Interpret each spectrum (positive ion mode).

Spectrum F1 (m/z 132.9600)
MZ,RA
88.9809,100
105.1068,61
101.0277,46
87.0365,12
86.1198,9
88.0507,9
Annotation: Reads as inorganic or metal-containing ion. A better scan would help confirm this. It comes off at 10.3 min.

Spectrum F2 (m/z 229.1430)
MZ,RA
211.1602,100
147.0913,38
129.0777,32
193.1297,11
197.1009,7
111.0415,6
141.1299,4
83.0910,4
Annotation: The ion is C12H21O4+. A better scan would help confirm this. Much of the strong signal is not assigned to this ion. It comes off at 10.3 min.

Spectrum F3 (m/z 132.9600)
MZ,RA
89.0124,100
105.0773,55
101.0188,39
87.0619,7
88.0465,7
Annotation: Reads as inorganic or metal-containing ion. A better scan would help confirm this. It comes off at 10.3 min.

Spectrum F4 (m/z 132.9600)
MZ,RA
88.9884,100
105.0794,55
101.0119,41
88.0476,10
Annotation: Reads as inorganic or metal-containing ion. A better scan would help confirm this. It comes off at 10.3 min.

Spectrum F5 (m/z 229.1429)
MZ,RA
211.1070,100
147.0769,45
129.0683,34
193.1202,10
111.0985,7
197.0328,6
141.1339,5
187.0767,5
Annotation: Best ion formula, uncertain: C12H21O4+. A better scan would help confirm this. Much of the strong signal is not assigned to this ion. It comes off at 10.3 min.

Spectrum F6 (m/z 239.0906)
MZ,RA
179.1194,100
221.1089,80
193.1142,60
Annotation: Best ion formula, uncertain: C12H15O5+. A better scan would help confirm this. Much of the strong signal is not assigned to this ion. It comes off at 10.3 min.

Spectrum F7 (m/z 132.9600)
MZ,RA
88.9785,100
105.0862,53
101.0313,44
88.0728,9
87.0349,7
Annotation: Reads as inorganic or metal-containing ion. A better scan would help confirm this. It comes off at 10.3 min.

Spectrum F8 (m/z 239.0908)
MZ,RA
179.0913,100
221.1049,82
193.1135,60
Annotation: Best ion formula, uncertain: C12H15O5+. A better scan would help confirm this. Much of the strong signal is not assigned to this ion. It comes off at 10.3 min.

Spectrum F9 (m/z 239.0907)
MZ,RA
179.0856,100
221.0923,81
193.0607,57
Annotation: Best ion formula, uncertain: C12H15O5+. A better scan would help confirm this. Much of the strong signal is not assigned to this ion. It comes off at 10.3 min.

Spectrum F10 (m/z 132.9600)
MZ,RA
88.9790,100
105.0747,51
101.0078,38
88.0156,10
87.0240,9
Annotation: Reads as inorganic or metal-containing ion. A better scan would help confirm this. It comes off at 10.3 min.

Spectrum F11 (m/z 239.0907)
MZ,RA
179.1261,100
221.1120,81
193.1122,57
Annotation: Best ion formula, uncertain: C12H15O5+. A better scan would help confirm this. Much of the strong signal is not assigned to this ion. It comes off at 10.3 min.

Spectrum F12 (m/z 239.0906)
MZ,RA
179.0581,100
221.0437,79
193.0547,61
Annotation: Best ion formula, uncertain: C12H15O5+. A better scan would help confirm this. Much of the strong signal is not assigned to this ion. It comes off at 10.3 min.

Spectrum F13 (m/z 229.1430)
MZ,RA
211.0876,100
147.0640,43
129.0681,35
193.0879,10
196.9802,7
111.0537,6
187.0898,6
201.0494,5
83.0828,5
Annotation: Best ion formula, uncertain: C12H21O4+. A better scan would help confirm this. Much of the strong signal is not assigned to this ion. It comes off at 10.3 min.

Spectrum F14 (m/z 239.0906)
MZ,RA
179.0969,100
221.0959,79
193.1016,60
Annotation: Best ion formula, uncertain: C12H15O5+. A better scan would help confirm this. Much of the strong signal is not assigned to this ion. It comes off at 10.3 min.

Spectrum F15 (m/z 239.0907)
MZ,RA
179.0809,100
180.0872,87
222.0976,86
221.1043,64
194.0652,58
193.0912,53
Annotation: Best ion formula, uncertain: C12H15O5+. A better scan would help confirm this. Much of the strong signal is not assigned to this ion. It comes off at 10.3 min.

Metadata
Source: Homo sapiens
Instrument: LTQ Orbitrap Velos (Thermo Scientific)
Study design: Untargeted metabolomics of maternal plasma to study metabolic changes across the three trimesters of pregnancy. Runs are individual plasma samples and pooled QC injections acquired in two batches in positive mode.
Material: maternal plasma
Study: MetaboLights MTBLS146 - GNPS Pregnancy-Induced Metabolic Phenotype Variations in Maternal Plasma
Tags: Homo sapiens
Repository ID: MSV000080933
